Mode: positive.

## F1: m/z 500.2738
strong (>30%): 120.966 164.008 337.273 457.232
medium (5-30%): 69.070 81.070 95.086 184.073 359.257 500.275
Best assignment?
Composition C23H44NNaO7P+; not identified further. Likely class: Glycerophospholipids. (p = 1.00). Eluted at 5.9 min.
Fragment ions: 69.070 C5H9+; 81.070 C6H9+; 95.086 C7H11+; 164.008 C2H8NNaO4P+; 337.273 C21H37O3+; 359.257 C21H36NaO3+; 457.232 C21H39NaO7P+ loss of C2H5N; 500.275 precursor

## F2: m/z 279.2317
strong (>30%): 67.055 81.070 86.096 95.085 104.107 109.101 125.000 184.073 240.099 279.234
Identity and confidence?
Low-mass fragments fit 109.101 C8H13+, 95.085 C7H11+, 86.096 C5H12N+, 81.070 C6H9+, 67.055 C5H7+. Eluted at 5.9 min.

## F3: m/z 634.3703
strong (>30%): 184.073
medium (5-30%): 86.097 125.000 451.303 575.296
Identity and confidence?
Best ion formula, uncertain: C31H57NO10P+. This ion alone may not settle the call. (p = 0.52). Eluted at 5.9 min.
Fragment ions: 86.097 C5H12N+; 125.000 C2H6O4P+; 184.073 C5H15NO4P+; 575.296 C28H48O10P+ loss of C3H9N

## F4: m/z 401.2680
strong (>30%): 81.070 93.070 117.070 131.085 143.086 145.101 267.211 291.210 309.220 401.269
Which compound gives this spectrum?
Tentatively the lipid MG 22:6;O (C25H38O5, [M+H-H2O]+). (p = 0.62). Eluted at 5.9 min.
Fragment ions: 81.070 C6H9+; 93.070 C7H9+; 117.070 C9H9+; 131.085 C10H11+; 143.086 C11H11+; 145.101 C11H13+; 267.211 C20H27+; 291.210 C22H27+; 309.220 C22H29O+ loss of C3H8O3; 401.269 precursor

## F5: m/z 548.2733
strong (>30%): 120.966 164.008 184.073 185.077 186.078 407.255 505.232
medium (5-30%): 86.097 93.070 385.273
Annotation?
Composition C27H44NNaO7P+; not identified further. (p = 0.99). Eluted at 5.9 min.
Fragment ions: 86.097 C5H12N+; 93.070 C7H9+; 164.008 C2H8NNaO4P+; 385.273 C25H37O3+; 407.255 C25H36NaO3+; 505.232 C25H39NaO7P+ loss of C2H5N

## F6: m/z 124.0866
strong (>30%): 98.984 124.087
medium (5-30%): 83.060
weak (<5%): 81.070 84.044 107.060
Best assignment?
Likely formula C6H9N3 ([M+H]+, ion C6H10N3+). Eluted at 5.9 min.

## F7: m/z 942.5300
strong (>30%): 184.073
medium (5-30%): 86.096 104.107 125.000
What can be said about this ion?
Low-mass fragments fit 104.107 C5H14NO+, 86.096 C5H12N+. Eluted at 5.9 min.

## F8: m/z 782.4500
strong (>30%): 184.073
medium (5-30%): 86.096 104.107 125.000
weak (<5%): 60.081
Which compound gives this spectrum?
Low-mass fragments fit 104.107 C5H14NO+, 86.096 C5H12N+. Eluted at 5.9 min.

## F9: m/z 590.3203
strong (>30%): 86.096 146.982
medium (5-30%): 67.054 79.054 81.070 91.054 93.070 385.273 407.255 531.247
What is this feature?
Tentatively the lipid LPC 22:6 (C30H50NO7P, [M+Na]+). (p = 0.60). Eluted at 6.0 min.
Fragment ions: 67.054 C5H7+; 79.054 C6H7+; 81.070 C6H9+; 86.096 C5H12N+; 91.054 C7H7+; 93.070 C7H9+; 146.982 C2H5NaO4P+; 385.273 C25H37O3+; 531.247 C27H41NaO7P+ loss of C3H9N

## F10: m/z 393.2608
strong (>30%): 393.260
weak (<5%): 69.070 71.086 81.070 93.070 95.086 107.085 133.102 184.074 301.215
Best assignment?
Low-mass fragments fit 133.102 C10H13+, 107.085 C8H11+, 95.086 C7H11+, 93.070 C7H9+, 81.070 C6H9+, 71.086 C5H11+, 69.070 C5H9+. Eluted at 6.0 min.

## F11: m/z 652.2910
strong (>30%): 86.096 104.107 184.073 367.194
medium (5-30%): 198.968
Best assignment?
Low-mass fragments fit 104.107 C5H14NO+, 86.096 C5H12N+. Possible markers: 104.107 (choline). Eluted at 6.0 min.

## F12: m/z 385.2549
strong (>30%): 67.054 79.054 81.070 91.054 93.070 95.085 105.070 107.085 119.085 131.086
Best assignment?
Low-mass fragments fit 131.086 C10H11+, 119.085 C9H11+, 107.085 C8H11+, 105.070 C8H9+, 95.085 C7H11+, 93.070 C7H9+, 91.054 C7H7+, 81.070 C6H9+, 79.054 C6H7+, 67.054 C5H7+. Possible markers: 91.054 (benzyl or tropylium). Formula candidates: C25H37OS+ (93% of fragment height). Eluted at 6.0 min.

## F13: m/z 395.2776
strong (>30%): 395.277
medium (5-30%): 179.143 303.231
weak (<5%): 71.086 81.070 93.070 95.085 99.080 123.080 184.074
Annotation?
Formula candidates: C23H39O5+ (89% of fragment height). Assuming C23H39O5+: assigned ions: 303.231 C20H31O2+, 179.143 C12H19O+, 123.080 C8H11O+, 99.080 C6H11O+, 95.085 C7H11+, 93.070 C7H9+, 81.070 C6H9+, 71.086 C5H11+. Eluted at 6.0 min.

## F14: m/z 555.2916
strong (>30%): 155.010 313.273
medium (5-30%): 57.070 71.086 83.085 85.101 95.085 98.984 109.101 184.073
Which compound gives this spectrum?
Probably LPI 16:0, C25H49O12P, as [M+H-H2O]+. (p = 0.82). Eluted at 6.0 min.
Fragment ions: 57.070 C4H9+; 71.086 C5H11+; 83.085 C6H11+; 85.101 C6H13+; 95.085 C7H11+; 98.984 H4O4P+; 109.101 C8H13+; 155.010 C3H8O5P+; 184.073 C9H12O4+•; 313.273 C19H37O3+

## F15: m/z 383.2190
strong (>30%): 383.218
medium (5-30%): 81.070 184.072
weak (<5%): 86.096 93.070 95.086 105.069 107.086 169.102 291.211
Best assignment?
Low-mass fragments fit 169.102 C13H13+, 107.086 C8H11+, 105.069 C8H9+, 95.086 C7H11+, 93.070 C7H9+, 86.096 C5H12N+, 81.070 C6H9+. Eluted at 6.0 min.

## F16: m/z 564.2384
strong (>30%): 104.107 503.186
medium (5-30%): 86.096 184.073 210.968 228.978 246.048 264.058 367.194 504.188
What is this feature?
Low-mass fragments fit 104.107 C5H14NO+, 86.096 C5H12N+. Possible markers: 104.107 (choline). Eluted at 6.0 min.

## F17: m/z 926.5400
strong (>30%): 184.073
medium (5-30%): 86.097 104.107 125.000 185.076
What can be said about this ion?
Low-mass fragments fit 104.107 C5H14NO+, 86.097 C5H12N+. Eluted at 6.0 min.

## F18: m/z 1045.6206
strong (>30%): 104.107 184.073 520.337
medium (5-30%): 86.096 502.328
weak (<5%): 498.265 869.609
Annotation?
Low-mass fragments fit 104.107 C5H14NO+, 86.096 C5H12N+. Possible markers: 104.107 (choline). Eluted at 6.0 min.

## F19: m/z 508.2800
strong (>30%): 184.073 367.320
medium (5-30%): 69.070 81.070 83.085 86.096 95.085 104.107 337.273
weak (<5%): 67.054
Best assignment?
Low-mass fragments fit 104.107 C5H14NO+, 95.085 C7H11+, 86.096 C5H12N+, 83.085 C6H11+, 81.070 C6H9+, 69.070 C5H9+. Eluted at 6.0 min.

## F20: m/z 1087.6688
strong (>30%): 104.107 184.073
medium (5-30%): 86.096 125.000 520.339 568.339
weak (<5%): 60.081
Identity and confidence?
Best ion formula, uncertain: C56H101N2O14P2+. (p = 0.59). Eluted at 6.0 min.
Fragment ions: 60.081 C3H10N+; 86.096 C5H12N+; 104.107 C5H14NO+; 125.000 C2H6O4P+; 184.073 C5H15NO4P+

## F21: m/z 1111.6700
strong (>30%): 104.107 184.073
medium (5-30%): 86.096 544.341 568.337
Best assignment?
Low-mass fragments fit 104.107 C5H14NO+, 86.096 C5H12N+. Possible markers: 104.107 (choline). Eluted at 6.0 min.

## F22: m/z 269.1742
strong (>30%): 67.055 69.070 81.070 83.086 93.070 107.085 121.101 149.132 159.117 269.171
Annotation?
Formula candidates: C15H25O4+ (97% of fragment height). Assuming C15H25O4+: fragment formulas: 159.117 C12H15+, 149.132 C11H17+, 121.101 C9H13+, 107.085 C8H11+, 93.070 C7H9+, 83.086 C6H11+, 81.070 C6H9+, 69.070 C5H9+, 67.055 C5H7+. Eluted at 6.1 min.

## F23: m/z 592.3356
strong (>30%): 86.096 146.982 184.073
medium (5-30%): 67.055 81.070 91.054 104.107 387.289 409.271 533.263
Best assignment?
Probably LPC 22:5, C30H52NO7P, as [M+Na]+. (p = 0.80). Eluted at 6.1 min.
Fragment ions: 67.055 C5H7+; 81.070 C6H9+; 86.096 C5H12N+; 91.054 C7H7+; 104.107 C5H14NO+; 146.982 C2H5NaO4P+; 387.289 C25H39O3+; 533.263 C27H43NaO7P+ loss of C3H9N

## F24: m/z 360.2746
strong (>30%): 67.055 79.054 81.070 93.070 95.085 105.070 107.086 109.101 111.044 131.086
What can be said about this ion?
Likely formula C19H34O5 ([M+NH4]+, ion C19H38NO5+). A better scan would help confirm this. (p = 0.76). Eluted at 6.1 min.
Fragment ions: 67.055 C5H7+; 79.054 C6H7+; 81.070 C6H9+; 93.070 C7H9+; 95.085 C7H11+; 105.070 C8H9+; 107.086 C8H11+; 109.101 C8H13+; 111.044 C6H7O2+; 131.086 C10H11+

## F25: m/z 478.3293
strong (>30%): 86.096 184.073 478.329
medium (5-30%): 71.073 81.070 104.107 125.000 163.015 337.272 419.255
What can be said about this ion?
Probably LPC 16:0, C24H50NO7P, as [M+H-H2O]+. (p = 0.80). Eluted at 6.1 min.
Fragment ions: 81.070 C6H9+; 86.096 C5H12N+; 104.107 C5H14NO+; 125.000 C2H6O4P+; 163.015 C5H8O4P+; 184.073 C5H15NO4P+; 419.255 C21H40O6P+ loss of C3H9N; 478.329 precursor

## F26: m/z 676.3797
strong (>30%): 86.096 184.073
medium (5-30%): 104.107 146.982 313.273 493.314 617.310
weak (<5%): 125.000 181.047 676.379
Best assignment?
Low-mass fragments fit 104.107 C5H14NO+, 86.096 C5H12N+. Eluted at 6.1 min.

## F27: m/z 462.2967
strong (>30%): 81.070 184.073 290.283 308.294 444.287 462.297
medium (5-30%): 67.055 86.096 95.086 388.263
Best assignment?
Probably LPE O-18:3, C23H44NO6P, as [M+H]+. (p = 0.82). Eluted at 6.1 min.
Fragment ions: 67.055 C5H7+; 81.070 C6H9+; 86.096 C5H12N+; 95.086 C7H11+; 184.073 C5H15NO4P+; 290.283 C20H36N+; 308.294 C20H38NO+; 444.287 C23H43NO5P+ loss of H2O; 462.297 precursor

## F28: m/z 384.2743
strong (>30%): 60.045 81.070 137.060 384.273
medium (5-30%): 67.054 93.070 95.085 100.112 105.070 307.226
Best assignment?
Best ion formula, uncertain: C21H38NO5+. A better scan would help confirm this. (p = 0.88). Eluted at 6.1 min.
Fragment ions: 60.045 C2H6NO+; 67.054 C5H7+; 81.070 C6H9+; 93.070 C7H9+; 95.085 C7H11+; 100.112 C6H14N+; 105.070 C8H9+; 137.060 C8H9O2+; 307.226 C19H31O3+ loss of C2H7NO2; 384.273 precursor

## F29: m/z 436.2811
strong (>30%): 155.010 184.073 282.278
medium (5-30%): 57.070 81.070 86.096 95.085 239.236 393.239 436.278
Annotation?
Tentatively the lipid LPE 16:0 (C21H44NO7P, [M+H-H2O]+). (p = 0.65). Eluted at 6.2 min.
Fragment ions: 57.070 C4H9+; 81.070 C6H9+; 86.096 C5H12N+; 95.085 C7H11+; 155.010 C3H8O5P+; 184.073 C5H15NO4P+; 239.236 C16H31O+; 282.278 C18H36NO+; 393.239 C19H38O6P+ loss of C2H5N; 436.278 precursor

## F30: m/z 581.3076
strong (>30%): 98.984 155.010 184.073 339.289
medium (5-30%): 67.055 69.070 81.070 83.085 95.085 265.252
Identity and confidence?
Low-mass fragments fit 95.085 C7H11+, 83.085 C6H11+, 81.070 C6H9+, 69.070 C5H9+, 67.055 C5H7+. Eluted at 6.2 min.

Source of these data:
Source: Mus musculus
Mass spectrometer: Q Exactive
Study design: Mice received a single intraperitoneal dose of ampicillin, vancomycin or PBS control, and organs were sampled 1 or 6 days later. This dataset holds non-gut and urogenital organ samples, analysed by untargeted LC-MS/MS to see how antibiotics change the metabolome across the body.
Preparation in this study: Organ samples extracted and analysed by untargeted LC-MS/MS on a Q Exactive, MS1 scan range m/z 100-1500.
Material: heart
Sex: female
Study: ABX 3D Mouse Plates 22-28
Tags: 3DMouse
Accession: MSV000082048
